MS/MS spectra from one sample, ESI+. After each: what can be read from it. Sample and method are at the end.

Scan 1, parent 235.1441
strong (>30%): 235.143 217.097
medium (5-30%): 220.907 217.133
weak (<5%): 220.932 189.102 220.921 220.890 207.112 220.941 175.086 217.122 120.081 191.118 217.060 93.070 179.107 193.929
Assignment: Composition C13H19N2O2+; not identified further. Another ion of the same compound would help confirm this. Elutes at 1.7 min.

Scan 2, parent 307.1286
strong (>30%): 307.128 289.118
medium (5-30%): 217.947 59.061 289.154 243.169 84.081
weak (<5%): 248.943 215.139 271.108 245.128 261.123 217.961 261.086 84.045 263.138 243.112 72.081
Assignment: Likely formula C15H18N2O5 ([M+H]+, ion C15H19N2O5+). Elutes at 1.7 min.

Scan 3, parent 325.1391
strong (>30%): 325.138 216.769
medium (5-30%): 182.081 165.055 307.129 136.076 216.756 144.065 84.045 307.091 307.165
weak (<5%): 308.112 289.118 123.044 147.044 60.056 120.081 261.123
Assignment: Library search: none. No confident formula. Mass differences fit H2O to 307.129, 2 H2O to 289.118, CH2O2 + H2O to 261.123. Low-mass fragments fit 136.076 C8H10NO+, 123.044 C7H7O2+, 120.081 C8H10N+, 84.045 C4H6NO+. Elutes at 1.8 min.

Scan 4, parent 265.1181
strong (>30%): 265.118 [C13H17N2O4+ (precursor)]
medium (5-30%): 247.107 [C13H15N2O3+ loss of H2O] 216.827 170.081 [C8H12NO3+ loss of C5H5NO] 188.092 [C8H14NO4+ loss of C5H3N] 247.144
weak (<5%): 221.128 [C12H17N2O2+ loss of CO2] 128.071 [C6H10NO2+] 233.129 220.118 219.112 [C12H15N2O2+ loss of CH2O2] 248.128 205.122 205.086 [C12H13O3+ loss of CH4N2O] 205.097 [C11H13N2O2+ loss of C2H4O2] 81.034 [C5H5O+] 248.092 [C13H14NO4+ loss of NH3] 229.097 [C13H13N2O2+ loss of 2 H2O]
Assignment: Likely formula C13H16N2O4 ([M+H]+, ion C13H17N2O4+). Elutes at 1.9 min.

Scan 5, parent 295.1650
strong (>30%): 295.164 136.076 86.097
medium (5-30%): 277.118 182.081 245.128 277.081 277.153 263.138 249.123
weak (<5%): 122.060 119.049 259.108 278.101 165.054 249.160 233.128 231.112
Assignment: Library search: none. No confident formula. Low-mass fragments fit 136.076 C8H10NO+, 122.060 C7H8NO+, 86.097 C5H12N+. Elutes at 2.1 min.

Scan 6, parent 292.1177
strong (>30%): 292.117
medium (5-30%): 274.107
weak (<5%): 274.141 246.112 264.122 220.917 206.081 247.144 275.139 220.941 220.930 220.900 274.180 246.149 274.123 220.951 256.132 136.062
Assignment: Composition C15H18NO5+; not identified further. Elutes at 2.1 min.

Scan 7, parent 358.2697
strong (>30%): 358.270 [C18H36N3O4+ (precursor)] 219.182
medium (5-30%): 228.160 [C12H22NO3+] 70.066 [C4H8N+] 114.092 [C6H12NO+] 86.097 [C5H12N+] 245.186 [C12H25N2O3+] 341.243 298.165 340.211 116.071 [C5H10NO2+] 245.114 340.133 72.081 [C4H10N+] 340.104 326.172 130.087 [C6H12NO2+] 195.123
Assignment: Likely formula C18H35N3O4 ([M+H]+, ion C18H36N3O4+). Elutes at 2.3 min.

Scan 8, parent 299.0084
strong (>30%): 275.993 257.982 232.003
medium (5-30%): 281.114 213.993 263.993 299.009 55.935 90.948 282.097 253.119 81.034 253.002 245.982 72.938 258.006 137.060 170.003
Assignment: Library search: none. No confident formula. Low-mass fragments fit 81.034 C5H5O+. Elutes at 2.4 min.

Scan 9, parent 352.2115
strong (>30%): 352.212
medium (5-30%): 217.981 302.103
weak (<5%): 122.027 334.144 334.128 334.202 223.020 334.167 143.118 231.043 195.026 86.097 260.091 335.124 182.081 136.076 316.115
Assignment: Best ion formula, uncertain: C19H30NO5+. Elutes at 2.4 min.

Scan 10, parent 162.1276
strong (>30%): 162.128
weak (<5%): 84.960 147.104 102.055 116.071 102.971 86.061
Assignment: Best ion formula, uncertain: C11H16N+. Elutes at 2.4 min.

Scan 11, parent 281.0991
strong (>30%): 136.062 [C5H6N5+] 162.041 [C6H4N5O+]
medium (5-30%): 281.098 [C10H13N6O4+ (precursor)] 263.102 217.856 120.066 [C4H10NO3+] 165.066 [C8H9N2O2+] 263.138 221.092 177.102 235.107 266.163 165.102 264.122 217.085 235.143
weak (<5%): 147.091 219.112
Assignment: Best ion formula, uncertain: C10H13N6O4+. Elutes at 2.5 min.
Ranked candidates for C10H12N6O4 [M+H]+: 3-hydroxy-2-(7H-purin-6-ylcarbamoylamino)butanoic acid, CC(O)C(NC(=O)Nc1ncnc2nc[nH]c12)C(=O)O, p=0.11 | CC(O)C(NC(=O)Nc1ncnc2[nH]ncc12)C(=O)O, p=0.07 | 5-(6-aminopurin-9-yl)-3,4-dihydroxyoxolane-2-carboxamide, NC(=O)C1OC(n2cnc3c(N)ncnc32)C(O)C1O, p=0.04 | something else, p=0.78

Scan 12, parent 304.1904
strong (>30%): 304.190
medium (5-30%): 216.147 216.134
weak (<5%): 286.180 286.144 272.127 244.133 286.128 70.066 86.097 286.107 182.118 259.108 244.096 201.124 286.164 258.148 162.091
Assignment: Best ion formula, uncertain: C18H26NO3+. Elutes at 2.5 min.

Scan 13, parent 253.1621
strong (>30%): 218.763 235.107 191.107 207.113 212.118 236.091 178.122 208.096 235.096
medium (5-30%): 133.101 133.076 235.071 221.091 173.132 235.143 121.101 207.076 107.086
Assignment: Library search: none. No confident formula. Low-mass fragments fit 121.101 C9H13+, 107.086 C8H11+. Elutes at 2.7 min.

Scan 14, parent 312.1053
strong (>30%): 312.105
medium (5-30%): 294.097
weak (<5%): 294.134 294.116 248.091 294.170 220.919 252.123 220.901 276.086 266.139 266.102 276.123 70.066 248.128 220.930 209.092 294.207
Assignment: Composition C12H19NNaO7+; not identified further. Another ion of the same compound would help confirm this. Elutes at 2.7 min.

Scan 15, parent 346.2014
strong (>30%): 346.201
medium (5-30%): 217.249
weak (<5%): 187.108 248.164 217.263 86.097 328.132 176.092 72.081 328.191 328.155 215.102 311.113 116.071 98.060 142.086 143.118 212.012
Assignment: Best ion formula, uncertain: C20H28NO4+. Another ion of the same compound would help confirm this. Elutes at 2.7 min.

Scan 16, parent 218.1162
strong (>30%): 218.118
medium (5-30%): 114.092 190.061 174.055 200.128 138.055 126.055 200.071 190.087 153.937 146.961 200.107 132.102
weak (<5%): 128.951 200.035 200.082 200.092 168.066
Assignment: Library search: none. No confident formula. Mass differences fit H2O to 200.107, C2H4 to 190.087. Low-mass fragments fit 138.055 C7H8NO2+, 126.055 C6H8NO2+, 114.092 C6H12NO+. Elutes at 2.8 min.

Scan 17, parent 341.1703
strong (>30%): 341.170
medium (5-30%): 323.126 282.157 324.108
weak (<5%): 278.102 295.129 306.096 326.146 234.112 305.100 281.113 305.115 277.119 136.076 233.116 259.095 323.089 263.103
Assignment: Best ion formula, uncertain: C16H25N2O6+. Another ion of the same compound would help confirm this. Elutes at 2.8 min.

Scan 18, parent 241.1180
strong (>30%): 241.118 [C11H17N2O4+ (precursor)] 101.108 [C5H13N2+] 130.086 [C6H12NO2+] 223.107 [C11H15N2O3+ loss of H2O] 182.081 [C9H12NO3+ loss of C2H5NO]
medium (5-30%): 181.097 [C9H13N2O2+ loss of C2H4O2] 209.092 [C10H13N2O3+ loss of CH4O] 181.087 [C10H13O3+ loss of CH4N2O] 84.045 [C4H6NO+] 223.180 224.091 [C11H14NO4+ loss of NH3] 70.066 [C4H8N+] 196.097 [C10H14NO3+ loss of CH3NO] 220.914 123.081 [C8H11O+] 223.096 195.113 [C10H15N2O2+ loss of CH2O2] 141.091 [C8H13O2+]
Assignment: Likely formula C11H16N2O4 ([M+H]+, ion C11H17N2O4+). Elutes at 2.9 min.

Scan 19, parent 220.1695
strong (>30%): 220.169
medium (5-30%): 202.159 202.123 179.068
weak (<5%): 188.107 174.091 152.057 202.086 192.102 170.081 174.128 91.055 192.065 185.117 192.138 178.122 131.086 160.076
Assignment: Likely formula C14H21NO ([M+H]+, ion C14H22NO+). Elutes at 2.9 min.

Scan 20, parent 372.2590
strong (>30%): 327.201 [C14H31O8+ loss of C2H7N] 372.255 133.086 [C6H13O3+] 89.060 [C4H9O2+]
medium (5-30%): 354.116 177.112 [C8H17O4+] 336.108 70.066 337.129 290.102 308.113 86.097 294.097 195.123 [C8H19O5+] 130.087 326.123 72.081 217.086
Assignment: Likely formula C16H34O8 ([M+NH4]+, ion C16H38NO8+). Elutes at 3.0 min.
Ranked candidates for C16H34O8 [M+NH4]+: CCOCCOCCOCCOCCOCCOCCOCCO, p=0.20 | something else, p=0.80

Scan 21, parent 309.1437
strong (>30%): 309.144 [C15H21N2O5+ (precursor)]
medium (5-30%): 291.135 [C15H19N2O4+ loss of H2O] 180.102 [C10H14NO2+] 291.099 263.140 [C14H19N2O3+ loss of CH2O2] 216.793 292.117 249.124 [C13H17N2O3+ loss of C2H4O2] 120.081 [C8H10N+] 263.104 [C13H15N2O4+ loss of C2H6O] 216.780 277.118
weak (<5%): 113.035 [C4H5N2O2+] 102.055 [C4H8NO2+] 203.107 [C13H15O2+] 141.055 [C7H9O3+] 168.102 [C9H14NO2+] 264.123 [C14H18NO4+ loss of CH3NO]
Assignment: Best ion formula, uncertain: C15H21N2O5+. Elutes at 3.0 min.

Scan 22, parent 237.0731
strong (>30%): 87.045 [C4H7O2+] 237.074 [C10H14NaO5+ (precursor)] 219.076
medium (5-30%): 220.170 117.055 [C5H9O3+] 219.113 208.170 219.102 191.107 177.091 191.070 213.923 220.097 163.075 [C10H11O2+ loss of H3NaO3] 149.096 120.081
weak (<5%): 209.092 192.102
Assignment: Best ion formula, uncertain: C10H14NaO5+. Another ion of the same compound would help confirm this. Elutes at 3.1 min.

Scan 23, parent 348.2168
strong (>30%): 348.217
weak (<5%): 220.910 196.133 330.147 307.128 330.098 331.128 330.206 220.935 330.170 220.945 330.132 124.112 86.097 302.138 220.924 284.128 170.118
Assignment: Best ion formula, uncertain: C20H30NO4+. Elutes at 3.1 min.

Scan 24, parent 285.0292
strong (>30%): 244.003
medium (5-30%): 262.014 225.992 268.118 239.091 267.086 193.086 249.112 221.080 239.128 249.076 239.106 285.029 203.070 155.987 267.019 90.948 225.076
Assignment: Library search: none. No confident formula. Mass differences fit H2O to 267.019, C5H7NO3 to 155.987. Elutes at 3.2 min.

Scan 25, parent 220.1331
strong (>30%): 220.133 [C13H18NO2+ (precursor)]
medium (5-30%): 115.076 [C6H11O2+] 97.065 [C6H9O+] 143.070 202.086
weak (<5%): 202.123 [C13H16NO+ loss of H2O] 192.102 [C11H14NO2+ loss of C2H4] 174.091 [C11H12NO+ loss of C2H6O] 202.159 125.060 [C7H9O2+ loss of C6H9N] 174.127 [C12H16N+ loss of CH2O2] 128.071 [C6H10NO2+ loss of C7H8] 203.091 160.076 [C10H10NO+ loss of C3H8O] 178.086 [C10H12NO2+ loss of C3H6] 202.096 188.107 [C12H14NO+ loss of CH4O] 174.055
Assignment: Likely formula C13H17NO2 ([M+H]+, ion C13H18NO2+). Elutes at 3.3 min.
Ranked candidates for C13H17NO2 [M+H]+: alminoprofen, C=C(C)CNc1ccc(C(C)C(=O)O)cc1, p=0.44 | 2-(1,2,3,4-tetrahydronaphthalen-1-ylamino)propanoic acid, CC(NC1CCCc2ccccc21)C(=O)O, p=0.05 | something else, p=0.51

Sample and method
Organism listed for the study: Synechococcus and Environmental
MS platform: Q-Exactive HF
Preparation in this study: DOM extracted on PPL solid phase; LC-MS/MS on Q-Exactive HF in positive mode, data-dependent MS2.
Method: Q-Exactive HF, positive mode, MS2
Data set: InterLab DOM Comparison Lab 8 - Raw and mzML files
